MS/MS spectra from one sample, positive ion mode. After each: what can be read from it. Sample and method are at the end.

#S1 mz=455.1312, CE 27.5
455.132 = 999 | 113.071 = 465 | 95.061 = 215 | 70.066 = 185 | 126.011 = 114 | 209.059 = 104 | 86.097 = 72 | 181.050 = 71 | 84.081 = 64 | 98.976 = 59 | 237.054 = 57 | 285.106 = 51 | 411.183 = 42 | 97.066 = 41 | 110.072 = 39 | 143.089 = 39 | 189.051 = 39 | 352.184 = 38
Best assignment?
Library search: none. Formula: undetermined. Small ions: 113.071 C5H9N2O+, 110.072 C5H8N3+, 95.061 C5H7N2+, 86.097 C5H12N+, 84.081 C5H10N+. Often a marker: 86.097 (leucine or isoleucine immonium); isomers are possible.

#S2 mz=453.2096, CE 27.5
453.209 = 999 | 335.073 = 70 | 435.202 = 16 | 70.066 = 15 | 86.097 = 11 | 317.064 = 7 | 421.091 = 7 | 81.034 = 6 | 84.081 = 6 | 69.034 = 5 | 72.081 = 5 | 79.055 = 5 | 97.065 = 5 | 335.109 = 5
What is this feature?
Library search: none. Formula: undetermined. Small ions: 97.065 C6H9O+, 84.081 C5H10N+, 81.034 C5H5O+, 72.081 C4H10N+.

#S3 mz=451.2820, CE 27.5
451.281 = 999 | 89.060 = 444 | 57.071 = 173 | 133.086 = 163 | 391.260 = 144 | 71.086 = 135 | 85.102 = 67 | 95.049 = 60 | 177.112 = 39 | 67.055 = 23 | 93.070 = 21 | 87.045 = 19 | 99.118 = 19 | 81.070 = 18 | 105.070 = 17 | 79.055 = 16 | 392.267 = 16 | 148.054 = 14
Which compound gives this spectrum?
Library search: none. Formula: undetermined. Small ions: 133.086 C6H13O3+, 95.049 C6H7O+, 89.060 C4H9O2+. Often a marker: 133.086 (polyethylene glycol unit), 89.060 (polyethylene glycol unit); isomers are possible.

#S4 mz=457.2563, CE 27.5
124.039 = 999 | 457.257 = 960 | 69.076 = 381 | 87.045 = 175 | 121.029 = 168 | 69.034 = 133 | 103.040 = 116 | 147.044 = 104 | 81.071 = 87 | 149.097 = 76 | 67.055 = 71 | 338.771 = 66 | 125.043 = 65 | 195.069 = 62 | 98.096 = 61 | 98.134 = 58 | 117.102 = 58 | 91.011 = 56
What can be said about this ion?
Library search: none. Formula: undetermined. Small ions: 124.039 C6H6NO2+, 117.102 C5H13N2O+, 103.040 C4H7O3+, 87.045 C4H7O2+, 81.071 C6H9+, 67.055 C5H7+.

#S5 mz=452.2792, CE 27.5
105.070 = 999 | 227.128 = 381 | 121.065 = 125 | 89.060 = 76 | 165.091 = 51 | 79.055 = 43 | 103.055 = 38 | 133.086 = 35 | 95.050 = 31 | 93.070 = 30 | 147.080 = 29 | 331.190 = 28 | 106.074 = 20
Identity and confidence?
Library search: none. Formula candidates: C28H38NO4+, score 0.84. If C28H38NO4+: main product ions: 227.128 C12H19O4+, 165.091 C10H13O2+, 121.065 C8H9O+, 105.070 C8H9+, 79.055 C6H7+.

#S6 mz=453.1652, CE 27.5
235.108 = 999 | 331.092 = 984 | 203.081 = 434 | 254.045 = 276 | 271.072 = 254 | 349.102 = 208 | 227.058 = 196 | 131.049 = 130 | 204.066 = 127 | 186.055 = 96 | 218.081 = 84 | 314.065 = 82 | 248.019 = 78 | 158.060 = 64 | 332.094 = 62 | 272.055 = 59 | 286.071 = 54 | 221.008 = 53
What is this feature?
Best ion formula, uncertain: C24H25N2O7+.
Annotated peaks: m/z 349.102 C16H17N2O7+ | m/z 331.092 C16H15N2O6+ | m/z 286.071 C15H12NO5+ | m/z 272.055 C14H10NO5+ | m/z 271.072 C14H11N2O4+ | m/z 254.045 C14H8NO4+ | m/z 248.019 C11H6NO6+ | m/z 235.108 C12H15N2O3+ | m/z 227.058 C13H9NO3+• | m/z 218.081 C12H12NO3+ | m/z 204.066 C11H10NO3+ | m/z 203.081 C11H11N2O2+ | m/z 186.055 C11H8NO2+ | m/z 158.060 C10H8NO+ | m/z 131.049 C9H7O+

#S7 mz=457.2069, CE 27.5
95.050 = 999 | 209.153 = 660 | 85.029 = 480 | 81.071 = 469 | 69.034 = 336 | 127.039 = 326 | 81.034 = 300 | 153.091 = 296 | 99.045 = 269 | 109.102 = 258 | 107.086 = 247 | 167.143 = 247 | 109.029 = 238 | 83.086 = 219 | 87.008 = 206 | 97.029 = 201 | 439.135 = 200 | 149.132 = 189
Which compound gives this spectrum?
C22H33O10+; most likely C22H32O10 as [M+H]+. No structure assigned.
Structure candidates for C22H32O10 [M+H]+, most likely first: 11% CC1=CC(=O)CC(C)(C)C1C=CC(C)OC1OC(COC(=O)CC(=O)O)C(O)C(O)C1O (in silico) | 89% not listed
Annotated peaks: m/z 209.153 C13H21O2+ | m/z 167.143 C11H19O+ | m/z 153.091 C9H13O2+ | m/z 149.132 C11H17+ | m/z 127.039 C6H7O3+ | m/z 109.102 C8H13+ | m/z 109.029 C6H5O2+ | m/z 107.086 C8H11+ | m/z 99.045 C5H7O2+ | m/z 97.029 C5H5O2+ | m/z 95.050 C6H7O+ | m/z 87.008 C3H3O3+ | m/z 85.029 C4H5O2+ | m/z 83.086 C6H11+ | m/z 81.071 C6H9+ | m/z 81.034 C5H5O+ | m/z 69.034 C4H5O+

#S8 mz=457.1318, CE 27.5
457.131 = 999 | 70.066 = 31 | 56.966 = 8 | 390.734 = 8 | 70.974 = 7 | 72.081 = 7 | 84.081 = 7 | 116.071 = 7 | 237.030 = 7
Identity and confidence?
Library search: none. Formula: undetermined. Small ions: 116.071 C5H10NO2+, 84.081 C5H10N+, 72.081 C4H10N+. Often a marker: 84.081 (lysine or pipecolate immonium); isomers are possible.

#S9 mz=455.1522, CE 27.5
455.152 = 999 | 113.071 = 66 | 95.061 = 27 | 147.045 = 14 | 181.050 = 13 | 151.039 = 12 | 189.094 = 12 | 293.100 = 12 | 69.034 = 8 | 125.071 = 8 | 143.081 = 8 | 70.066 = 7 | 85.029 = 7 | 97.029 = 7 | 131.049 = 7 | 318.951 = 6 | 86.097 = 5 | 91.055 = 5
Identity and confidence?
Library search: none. Formula: undetermined. Losses from the precursor: C6H10O5 to 293.100. Small ions: 125.071 C6H9N2O+, 113.071 C5H9N2O+, 97.029 C5H5O2+, 95.061 C5H7N2+, 91.055 C7H7+, 85.029 C4H5O2+, 70.066 C4H8N+.

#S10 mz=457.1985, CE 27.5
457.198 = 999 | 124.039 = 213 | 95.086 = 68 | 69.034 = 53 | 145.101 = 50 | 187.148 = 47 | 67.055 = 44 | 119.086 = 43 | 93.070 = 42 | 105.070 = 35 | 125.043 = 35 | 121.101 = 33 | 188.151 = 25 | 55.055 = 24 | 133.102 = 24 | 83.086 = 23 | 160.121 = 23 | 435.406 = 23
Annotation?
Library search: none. Formula: undetermined. Small ions: 145.101 C11H13+, 124.039 C6H6NO2+, 121.101 C9H13+, 119.086 C9H11+, 105.070 C8H9+, 95.086 C7H11+, 93.070 C7H9+, 83.086 C6H11+, 69.034 C4H5O+, 55.055 C4H7+.

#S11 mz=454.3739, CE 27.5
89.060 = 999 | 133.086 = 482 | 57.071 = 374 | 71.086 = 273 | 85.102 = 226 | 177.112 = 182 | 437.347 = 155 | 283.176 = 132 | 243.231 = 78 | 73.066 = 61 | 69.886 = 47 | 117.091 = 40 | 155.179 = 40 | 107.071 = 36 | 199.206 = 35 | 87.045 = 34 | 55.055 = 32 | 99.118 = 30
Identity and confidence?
[M+NH4]+ of C23H48O7; a weak lead is CCCCCCCCCCCOCCOCCOCCOCCOCCOCCO or something close to it. Class: Organooxygen compounds.
Structure candidates for C23H48O7 [M+NH4]+, most likely first: 67% CCCCCCCCCCCOCCOCCOCCOCCOCCOCCO | 33% not listed
Annotated peaks: m/z 437.347 C23H49O7+ (NH3 lost) | m/z 283.176 C12H27O7+ | m/z 177.112 C8H17O4+ | m/z 155.179 C11H23+ | m/z 133.086 C6H13O3+ | m/z 117.091 C6H13O2+ | m/z 89.060 C4H9O2+ | m/z 85.102 C6H13+ | m/z 73.066 C4H9O+ | m/z 71.086 C5H11+ | m/z 57.071 C4H9+

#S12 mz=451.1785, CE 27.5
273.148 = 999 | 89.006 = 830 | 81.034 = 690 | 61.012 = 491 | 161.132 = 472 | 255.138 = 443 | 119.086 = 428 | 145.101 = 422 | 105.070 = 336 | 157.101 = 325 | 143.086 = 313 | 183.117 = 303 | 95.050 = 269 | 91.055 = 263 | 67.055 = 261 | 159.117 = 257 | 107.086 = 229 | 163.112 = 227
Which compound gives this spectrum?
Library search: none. Formula candidates: C23H31O7S+, score 0.73. If right, neutral C23H30O7S, [M+H]+. If C23H31O7S+: fragments: 273.148 C17H21O3+, 255.138 C17H19O2+, 183.117 C14H15+, 163.112 C11H15O+, 161.132 C12H17+, 159.117 C12H15+, 157.101 C12H13+, 145.101 C11H13+, 143.086 C11H11+, 119.086 C9H11+, 107.086 C8H11+, 105.070 C8H9+, 95.050 C6H7O+, 91.055 C7H7+, 89.006 C3H5OS+, 81.034 C5H5O+, 67.055 C5H7+, 61.012 C2H5S+.

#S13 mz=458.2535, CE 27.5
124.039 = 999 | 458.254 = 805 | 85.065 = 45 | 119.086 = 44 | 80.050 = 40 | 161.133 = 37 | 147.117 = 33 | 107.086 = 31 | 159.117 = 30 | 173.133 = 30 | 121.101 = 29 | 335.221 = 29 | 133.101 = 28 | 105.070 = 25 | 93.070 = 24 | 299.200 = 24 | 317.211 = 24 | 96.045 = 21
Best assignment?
Best ion formula, uncertain: C26H36NO6+.
Annotated peaks: m/z 458.254 C26H36NO6+ (precursor) | m/z 124.039 C6H6NO2+ | m/z 119.086 C9H11+ | m/z 85.065 C5H9O+ | m/z 80.050 C5H6N+

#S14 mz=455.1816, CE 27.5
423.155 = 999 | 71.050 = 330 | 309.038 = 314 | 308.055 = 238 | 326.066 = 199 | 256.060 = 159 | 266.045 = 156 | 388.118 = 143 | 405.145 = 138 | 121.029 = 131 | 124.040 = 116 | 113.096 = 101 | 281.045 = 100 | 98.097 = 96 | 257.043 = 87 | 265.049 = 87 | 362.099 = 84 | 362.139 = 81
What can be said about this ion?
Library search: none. Formula: undetermined. Losses from the precursor: CH4O to 423.155. Small ions: 124.040 C6H6NO2+, 113.096 C7H13O+, 98.097 C6H12N+.

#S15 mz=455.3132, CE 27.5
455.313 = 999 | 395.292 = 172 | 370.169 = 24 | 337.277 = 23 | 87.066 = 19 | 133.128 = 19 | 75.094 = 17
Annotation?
Best ion formula, uncertain: C27H44NaO4+.
Structure candidates for C27H44O4 [M+Na]+, most likely first: 11% CC(=O)OC1CC2C3(C)CCCC(C)(C)C3CCC2(C)C2CC(O)C(C(C)=O)CC12C | 89% not listed
Annotated peaks: m/z 455.313 C27H44NaO4+ (precursor) | m/z 395.292 C25H40NaO2+ (C2H4O2 lost)

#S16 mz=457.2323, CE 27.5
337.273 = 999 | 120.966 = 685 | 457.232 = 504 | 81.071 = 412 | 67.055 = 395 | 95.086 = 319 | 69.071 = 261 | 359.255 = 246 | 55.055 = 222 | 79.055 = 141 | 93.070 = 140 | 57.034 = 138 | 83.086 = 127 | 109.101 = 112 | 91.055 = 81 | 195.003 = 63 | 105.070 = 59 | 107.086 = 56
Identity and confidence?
Ion formula C21H39NaO7P+; adduct and structure open. Class: Glycerophospholipids.
Annotated peaks: m/z 457.232 C21H39NaO7P+ (precursor) | m/z 359.255 C21H36NaO3+ (H3PO4 lost) | m/z 195.003 C3H9NaO6P+ | m/z 109.101 C8H13+ | m/z 107.086 C8H11+ | m/z 105.070 C8H9+ | m/z 95.086 C7H11+ | m/z 93.070 C7H9+ | m/z 91.055 C7H7+ | m/z 83.086 C6H11+ | m/z 81.071 C6H9+ | m/z 79.055 C6H7+ | m/z 69.071 C5H9+ | m/z 67.055 C5H7+ | m/z 57.034 C3H5O+ | m/z 55.055 C4H7+

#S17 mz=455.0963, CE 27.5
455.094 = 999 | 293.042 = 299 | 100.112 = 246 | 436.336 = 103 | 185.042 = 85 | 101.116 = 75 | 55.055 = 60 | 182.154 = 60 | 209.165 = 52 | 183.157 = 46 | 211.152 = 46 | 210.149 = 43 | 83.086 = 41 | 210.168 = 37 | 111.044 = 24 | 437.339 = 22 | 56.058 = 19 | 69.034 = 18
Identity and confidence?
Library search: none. Formula: undetermined. Small ions: 111.044 C6H7O2+, 100.112 C6H14N+, 83.086 C6H11+.

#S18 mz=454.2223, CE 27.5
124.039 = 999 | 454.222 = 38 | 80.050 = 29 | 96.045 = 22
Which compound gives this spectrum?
[M+H]+ of C26H31NO6; a weak lead is 6-O-Nicotinoylbarbatin C, CC1=CCCC2C1(C)C(OC(=O)c1cccnc1)C(O)C(C)(O)C2(C)C=CC1=CC(=O)OC1 or something close to it. Class: Prenol lipids.
Structure candidates for C26H31NO6 [M+H]+, most likely first: 13% 6-O-Nicotinoylbarbatin C, CC1=CCCC2C1(C)C(OC(=O)c1cccnc1)C(O)C(C)(O)C2(C)C=CC1=CC(=O)OC1 | 87% not listed
Annotated peaks: m/z 454.222 C26H32NO6+ (precursor) | m/z 124.039 C6H6NO2+

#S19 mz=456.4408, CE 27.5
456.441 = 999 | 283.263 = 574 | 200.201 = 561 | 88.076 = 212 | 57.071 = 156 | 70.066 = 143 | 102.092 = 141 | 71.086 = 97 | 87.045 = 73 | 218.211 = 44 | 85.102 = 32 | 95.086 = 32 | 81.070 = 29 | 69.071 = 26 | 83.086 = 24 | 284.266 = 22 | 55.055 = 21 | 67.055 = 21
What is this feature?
Best ion formula, uncertain: C28H58NO3+.
Annotated peaks: m/z 456.441 C28H58NO3+ (precursor) | m/z 283.263 C18H35O2+ | m/z 218.211 C12H28NO2+ | m/z 200.201 C12H26NO+ | m/z 95.086 C7H11+ | m/z 87.045 C4H7O2+ | m/z 85.102 C6H13+ | m/z 83.086 C6H11+ | m/z 81.070 C6H9+ | m/z 71.086 C5H11+ | m/z 69.071 C5H9+ | m/z 57.071 C4H9+

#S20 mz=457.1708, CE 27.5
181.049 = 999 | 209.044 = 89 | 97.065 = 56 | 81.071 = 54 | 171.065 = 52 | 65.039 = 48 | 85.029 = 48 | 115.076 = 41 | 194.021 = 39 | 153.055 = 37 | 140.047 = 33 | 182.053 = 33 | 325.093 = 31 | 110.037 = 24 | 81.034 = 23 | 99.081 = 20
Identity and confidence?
C21H29O11+; most likely C21H28O11 as [M+H]+. No structure assigned.
Annotated peaks: m/z 209.044 C10H9O5+ | m/z 181.049 C9H9O4+ | m/z 171.065 C8H11O4+ | m/z 115.076 C6H11O2+ | m/z 97.065 C6H9O+ | m/z 85.029 C4H5O2+ | m/z 81.071 C6H9+ | m/z 65.039 C5H5+

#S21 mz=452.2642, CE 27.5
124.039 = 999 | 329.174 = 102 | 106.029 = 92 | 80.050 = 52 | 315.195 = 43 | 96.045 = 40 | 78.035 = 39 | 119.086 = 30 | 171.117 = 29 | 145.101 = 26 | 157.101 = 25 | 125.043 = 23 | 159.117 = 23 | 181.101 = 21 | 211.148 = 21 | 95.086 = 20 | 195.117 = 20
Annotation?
Best ion formula, uncertain: C24H38NO7+.
Annotated peaks: m/z 315.195 C20H27O3+

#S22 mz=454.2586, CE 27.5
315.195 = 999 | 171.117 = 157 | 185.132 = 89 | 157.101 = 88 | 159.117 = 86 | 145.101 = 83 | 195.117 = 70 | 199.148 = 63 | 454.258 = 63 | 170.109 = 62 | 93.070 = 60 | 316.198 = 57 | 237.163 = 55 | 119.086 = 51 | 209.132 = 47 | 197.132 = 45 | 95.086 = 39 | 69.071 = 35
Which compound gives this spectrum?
Best ion formula, uncertain: C27H36NO5+.
Annotated peaks: m/z 454.258 C27H36NO5+ (precursor) | m/z 315.195 C20H27O3+ | m/z 237.163 C18H21+ | m/z 209.132 C16H17+ | m/z 199.148 C15H19+ | m/z 197.132 C15H17+ | m/z 195.117 C15H15+ | m/z 185.132 C14H17+ | m/z 171.117 C13H15+ | m/z 159.117 C12H15+ | m/z 157.101 C12H13+ | m/z 145.101 C11H13+ | m/z 119.086 C9H11+ | m/z 93.070 C7H9+

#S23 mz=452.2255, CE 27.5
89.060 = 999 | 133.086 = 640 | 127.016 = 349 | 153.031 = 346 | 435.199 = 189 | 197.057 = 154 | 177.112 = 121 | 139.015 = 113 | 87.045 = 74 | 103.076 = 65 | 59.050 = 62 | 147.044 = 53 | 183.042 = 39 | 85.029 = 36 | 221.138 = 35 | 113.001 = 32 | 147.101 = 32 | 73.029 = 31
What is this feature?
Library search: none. Formula candidates: C21H35NNaO8+, score 0.37. Losses from the precursor: NH3 to 435.199. Small ions: 133.086 C6H13O3+, 103.076 C5H11O2+, 89.060 C4H9O2+, 87.045 C4H7O2+. Often a marker: 133.086 (polyethylene glycol unit), 89.060 (polyethylene glycol unit); isomers are possible.

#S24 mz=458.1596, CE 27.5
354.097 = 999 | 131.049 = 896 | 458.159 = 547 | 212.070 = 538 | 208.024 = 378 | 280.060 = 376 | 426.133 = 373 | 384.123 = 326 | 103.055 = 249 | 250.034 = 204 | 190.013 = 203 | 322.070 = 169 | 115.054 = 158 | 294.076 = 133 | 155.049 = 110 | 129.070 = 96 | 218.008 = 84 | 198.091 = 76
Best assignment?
Best ion formula, uncertain: C27H24NO6+.
Annotated peaks: m/z 458.159 C27H24NO6+ (precursor) | m/z 426.133 C26H20NO5+ (CH4O lost) | m/z 384.123 C24H18NO4+ (C3H6O2 lost) | m/z 354.097 C19H16NO6+ | m/z 294.076 C17H12NO4+ | m/z 280.060 C16H10NO4+ | m/z 250.034 C11H8NO6+ | m/z 212.070 C13H10NO2+ | m/z 208.024 C9H6NO5+ | m/z 198.091 C13H12NO+ | m/z 155.049 C11H7O+ | m/z 131.049 C9H7O+ | m/z 129.070 C10H9+ | m/z 115.054 C9H7+ | m/z 103.055 C8H7+

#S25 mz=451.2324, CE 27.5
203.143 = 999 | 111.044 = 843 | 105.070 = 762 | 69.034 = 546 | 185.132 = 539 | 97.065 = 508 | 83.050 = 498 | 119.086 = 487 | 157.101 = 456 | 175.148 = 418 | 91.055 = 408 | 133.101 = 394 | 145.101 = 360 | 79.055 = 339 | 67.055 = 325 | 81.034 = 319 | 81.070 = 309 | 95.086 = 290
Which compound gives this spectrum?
Best ion formula, uncertain: C24H35O8+.
Annotated peaks: m/z 203.143 C14H19O+ | m/z 185.132 C14H17+ | m/z 175.148 C13H19+ | m/z 157.101 C12H13+ | m/z 145.101 C11H13+ | m/z 133.101 C10H13+ | m/z 119.086 C9H11+ | m/z 111.044 C6H7O2+ | m/z 105.070 C8H9+ | m/z 97.065 C6H9O+ | m/z 95.086 C7H11+ | m/z 91.055 C7H7+ | m/z 83.050 C5H7O+ | m/z 81.070 C6H9+ | m/z 81.034 C5H5O+ | m/z 79.055 C6H7+ | m/z 69.034 C4H5O+ | m/z 67.055 C5H7+

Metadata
Source given for the study: Scutellaria barbata
Instrument: Q Exactive
Study: Reference metabolome of Scutellaria barbata, several tissues, redundant spectra removed
